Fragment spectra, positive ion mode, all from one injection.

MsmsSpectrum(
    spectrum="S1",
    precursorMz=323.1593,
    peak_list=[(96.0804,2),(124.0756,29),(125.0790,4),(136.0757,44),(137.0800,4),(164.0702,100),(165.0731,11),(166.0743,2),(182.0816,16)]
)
Tentative composition C16H23N2O5+. tR 205 s.
Annotated peaks: 124.0756: C7H10NO+ | 136.0757: C8H10NO+ | 164.0702: C9H10NO2+ | 182.0816: C9H12NO3+

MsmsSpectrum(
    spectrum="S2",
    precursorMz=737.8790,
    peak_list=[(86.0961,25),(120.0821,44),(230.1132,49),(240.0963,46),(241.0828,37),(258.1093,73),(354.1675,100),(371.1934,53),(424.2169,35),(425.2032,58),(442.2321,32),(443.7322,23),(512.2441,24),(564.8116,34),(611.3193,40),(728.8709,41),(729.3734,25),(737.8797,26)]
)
By mass alone: 86.0961 C5H12N+. Possible markers: 86.0961 (leucine or isoleucine immonium). tR 208 s.

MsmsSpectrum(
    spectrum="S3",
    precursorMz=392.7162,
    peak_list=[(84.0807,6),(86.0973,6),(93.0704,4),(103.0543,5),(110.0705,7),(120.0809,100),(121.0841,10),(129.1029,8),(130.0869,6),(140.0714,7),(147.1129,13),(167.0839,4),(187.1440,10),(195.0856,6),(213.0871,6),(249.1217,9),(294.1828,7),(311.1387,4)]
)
By mass alone: 147.1129 C6H15N2O2+, 140.0714 C7H10NO2+, 130.0869 C6H12NO2+, 129.1029 C6H13N2O+, 120.0809 C8H10N+, 103.0543 C8H7+, 84.0807 C5H10N+. Possible markers: 120.0809 (phenylalanine immonium). tR 214 s.

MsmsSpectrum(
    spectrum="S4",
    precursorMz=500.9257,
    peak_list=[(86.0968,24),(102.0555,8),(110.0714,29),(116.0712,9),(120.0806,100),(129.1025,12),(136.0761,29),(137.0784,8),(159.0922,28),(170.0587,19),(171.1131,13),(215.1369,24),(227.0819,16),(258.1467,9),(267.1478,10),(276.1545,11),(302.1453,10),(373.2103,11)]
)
By mass alone: 171.1131 C8H15N2O2+, 159.0922 C10H11N2+, 136.0761 C8H10NO+, 129.1025 C6H13N2O+, 120.0806 C8H10N+, 116.0712 C5H10NO2+, 110.0714 C5H8N3+, 102.0555 C4H8NO2+, 86.0968 C5H12N+. Possible markers: 159.0922 (tryptophan immonium), 136.0761 (tyrosine immonium), 120.0806 (phenylalanine immonium). tR 214 s.

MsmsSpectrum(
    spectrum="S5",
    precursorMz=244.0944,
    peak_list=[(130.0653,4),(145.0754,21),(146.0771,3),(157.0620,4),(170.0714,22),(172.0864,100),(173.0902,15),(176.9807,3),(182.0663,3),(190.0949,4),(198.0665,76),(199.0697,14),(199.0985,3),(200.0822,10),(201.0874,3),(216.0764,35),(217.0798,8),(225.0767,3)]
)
By mass alone: 172.0864 C10H10N3+, 170.0714 C10H8N3+. tR 223 s.

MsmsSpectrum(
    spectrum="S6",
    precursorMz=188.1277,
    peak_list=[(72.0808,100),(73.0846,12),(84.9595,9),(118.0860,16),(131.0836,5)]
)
Likely formula C9H17NO3 ([M+H]+, ion C9H18NO3+). tR 203 s.
Annotated peaks: 72.0808: C4H10N+ | 118.0860: C5H12NO2+ (loss of C4H6O)

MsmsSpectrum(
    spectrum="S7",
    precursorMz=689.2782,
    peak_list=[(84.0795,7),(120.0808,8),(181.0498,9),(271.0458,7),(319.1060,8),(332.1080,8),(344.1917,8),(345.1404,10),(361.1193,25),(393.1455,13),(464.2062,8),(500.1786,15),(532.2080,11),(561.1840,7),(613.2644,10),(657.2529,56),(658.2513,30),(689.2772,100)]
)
Likely formula C34H42N4O10 ([M+Na]+, ion C34H42N4NaO10+). Class: Tetrapyrroles and derivatives. This ion alone may not settle the call. tR 227 s.
Annotated peaks: 120.0808: C8H10N+ | 181.0498: C9H9O4+ | 319.1060: C17H16N2NaO3+ | 344.1917: C13H30NO9+ | 500.1786: C26H27N3NaO6+ | 561.1840: C28H30N2NaO9+ | 657.2529: C33H38N4NaO9+ (loss of CH4O) | 689.2772: C34H42N4NaO10+ precursor

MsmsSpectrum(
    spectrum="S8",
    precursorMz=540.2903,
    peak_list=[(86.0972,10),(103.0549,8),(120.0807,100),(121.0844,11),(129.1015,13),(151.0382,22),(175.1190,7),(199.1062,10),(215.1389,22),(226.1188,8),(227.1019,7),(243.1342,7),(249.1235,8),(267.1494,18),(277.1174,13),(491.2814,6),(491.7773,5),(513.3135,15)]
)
By mass alone: 120.0807 C8H10N+, 103.0549 C8H7+, 86.0972 C5H12N+. Possible markers: 120.0807 (phenylalanine immonium). tR 213 s.

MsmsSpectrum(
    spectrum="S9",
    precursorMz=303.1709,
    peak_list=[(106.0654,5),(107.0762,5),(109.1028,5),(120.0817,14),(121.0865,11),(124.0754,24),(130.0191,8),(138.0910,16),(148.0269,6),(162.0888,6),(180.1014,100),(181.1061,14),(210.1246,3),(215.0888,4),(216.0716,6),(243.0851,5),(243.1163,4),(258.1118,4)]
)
Tentative composition C17H23N2O3+. tR 223 s.
Annotated peaks: 106.0654: C7H8N+ | 120.0817: C8H10N+ | 121.0865: C5H13O3+ | 124.0754: C7H10NO+ | 138.0910: C8H12NO+ | 180.1014: C10H14NO2+

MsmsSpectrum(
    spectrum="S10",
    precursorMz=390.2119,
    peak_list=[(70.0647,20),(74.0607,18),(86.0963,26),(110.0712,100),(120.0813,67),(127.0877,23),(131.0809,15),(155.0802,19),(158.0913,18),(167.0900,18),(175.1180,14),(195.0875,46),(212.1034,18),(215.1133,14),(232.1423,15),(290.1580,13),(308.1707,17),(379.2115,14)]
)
By mass alone: 131.0809 C5H11N2O2+, 120.0813 C8H10N+, 110.0712 C5H8N3+, 86.0963 C5H12N+, 74.0607 C3H8NO+, 70.0647 C4H8N+. Possible markers: 120.0813 (phenylalanine immonium), 110.0712 (histidine immonium), 86.0963 (leucine or isoleucine immonium). tR 213 s.

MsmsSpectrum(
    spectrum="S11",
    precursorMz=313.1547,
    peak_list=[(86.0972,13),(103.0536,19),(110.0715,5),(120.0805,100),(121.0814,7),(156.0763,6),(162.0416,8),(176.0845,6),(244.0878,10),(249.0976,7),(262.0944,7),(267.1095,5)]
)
[M+H]+ of C18H20N2O3; probably Phe-Phe, NC(Cc1ccccc1)C(=O)NC(Cc1ccccc1)C(=O)O or a near isomer. Class: Carboxylic acids and derivatives. tR 208 s.
Annotated peaks: 86.0972: C5H12N+ | 103.0536: C8H7+ | 120.0805: C8H10N+ | 244.0878: C18H12O+•
Possible structures for C18H20N2O3 [M+H]+ (probability): Phe-Phe, NC(Cc1ccccc1)C(=O)NC(Cc1ccccc1)C(=O)O 0.84 | other 0.16

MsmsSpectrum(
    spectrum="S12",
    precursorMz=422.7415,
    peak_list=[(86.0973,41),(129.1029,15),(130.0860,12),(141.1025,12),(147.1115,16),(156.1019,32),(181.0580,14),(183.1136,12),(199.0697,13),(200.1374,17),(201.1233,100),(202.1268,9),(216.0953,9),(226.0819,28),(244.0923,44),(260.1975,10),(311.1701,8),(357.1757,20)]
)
By mass alone: 156.1019 C8H14NO2+, 141.1025 C7H13N2O+, 129.1029 C6H13N2O+. tR 212 s.

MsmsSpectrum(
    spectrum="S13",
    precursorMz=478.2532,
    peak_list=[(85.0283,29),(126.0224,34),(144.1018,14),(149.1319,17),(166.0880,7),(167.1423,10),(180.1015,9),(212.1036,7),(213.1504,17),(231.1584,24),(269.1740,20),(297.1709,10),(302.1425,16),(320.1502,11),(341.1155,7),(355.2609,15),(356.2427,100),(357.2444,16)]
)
Tentative composition C22H37N3NaO7+. This ion alone may not settle the call. tR 227 s.
Annotated peaks: 85.0283: C4H5O2+ | 144.1018: C7H14NO2+ | 149.1319: C11H17+ | 167.1423: C11H19O+ | 180.1015: C10H14NO2+ | 212.1036: C9H14N3O3+ | 213.1504: C15H19N+• | 231.1584: C12H23O4+ | 269.1740: C15H25O4+ | 297.1709: C16H25O5+ | 320.1502: C17H22NO5+ | 355.2609: C19H35N2O4+ | 356.2427: C19H34NO5+

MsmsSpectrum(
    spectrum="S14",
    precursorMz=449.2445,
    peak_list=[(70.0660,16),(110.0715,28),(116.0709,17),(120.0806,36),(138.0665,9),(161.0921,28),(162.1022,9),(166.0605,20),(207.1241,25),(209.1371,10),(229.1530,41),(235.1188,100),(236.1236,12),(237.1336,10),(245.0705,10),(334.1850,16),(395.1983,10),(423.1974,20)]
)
Reads as magnesium adduct ion (MgC17H37N4O8+). tR 225 s.

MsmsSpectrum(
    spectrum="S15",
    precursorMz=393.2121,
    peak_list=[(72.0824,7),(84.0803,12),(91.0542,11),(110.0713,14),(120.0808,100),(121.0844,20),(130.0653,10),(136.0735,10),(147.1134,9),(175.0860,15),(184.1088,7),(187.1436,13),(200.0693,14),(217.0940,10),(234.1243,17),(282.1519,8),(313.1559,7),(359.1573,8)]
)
Tentative composition C19H29N4O5+. tR 210 s.
Annotated peaks: 84.0803: C5H10N+ | 91.0542: C7H7+ | 110.0713: C5H8N3+ | 120.0808: C8H10N+ | 130.0653: C9H8N+ | 147.1134: C6H15N2O2+ | 175.0860: C10H11N2O+ | 184.1088: C8H14N3O2+ | 187.1436: C9H19N2O2+ | 200.0693: C10H8N4O+• | 217.0940: C7H13N4O4+ | 234.1243: C12H16N3O2+ | 313.1559: C18H21N2O3+ (loss of CH8N2O2)
Possible structures for C19H28N4O5 [M+H]+ (probability): Phe-Asn-Ile, CCC(C)C(NC(=O)C(CC(N)=O)NC(=O)C(N)Cc1ccccc1)C(=O)O 0.13 | Phe-Asn-Leu, CC(C)CC(NC(=O)C(CC(N)=O)NC(=O)C(N)Cc1ccccc1)C(=O)O 0.09 | Asn-Phe-Leu, CC(C)CC(NC(=O)C(Cc1ccccc1)NC(=O)C(N)CC(N)=O)C(=O)O 0.06 | CC(C)CC(NC(=O)C(Cc1ccccc1)NC(=O)CNC(=O)CN)C(=O)O 0.06 | Asn-Phe-Ile, CCC(C)C(NC(=O)C(Cc1ccccc1)NC(=O)C(N)CC(N)=O)C(=O)O 0.06 | other 0.60

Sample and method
Organism or sample type: Acinonyx jubatus
Mass spectrometer: maXis
This injection: health: healthy; material: feces; method: C18 positive ESI maXis; time: DAY 21
Data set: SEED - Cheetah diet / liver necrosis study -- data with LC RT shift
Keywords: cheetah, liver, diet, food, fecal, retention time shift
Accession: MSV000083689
